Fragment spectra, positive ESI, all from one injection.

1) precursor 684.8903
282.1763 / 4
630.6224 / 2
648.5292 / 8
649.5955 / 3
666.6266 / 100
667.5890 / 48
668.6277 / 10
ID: Likely inorganic or metal-containing ion. Estimated probability 0.65. Retention 767 s.

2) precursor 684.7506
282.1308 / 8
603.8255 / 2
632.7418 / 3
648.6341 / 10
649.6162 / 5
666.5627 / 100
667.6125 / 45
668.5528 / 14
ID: Likely inorganic or metal-containing ion. Estimated probability 0.65. Retention 811 s.

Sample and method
Organism: Fungi
Acquired on: amaZon X
Preparation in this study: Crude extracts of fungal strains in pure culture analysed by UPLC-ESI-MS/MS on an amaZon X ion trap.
Method: UPLC-ESI-MS/MS, amaZon X
Setting: root endosphere isolate
Material: crude extract of pure fungal culture
Project: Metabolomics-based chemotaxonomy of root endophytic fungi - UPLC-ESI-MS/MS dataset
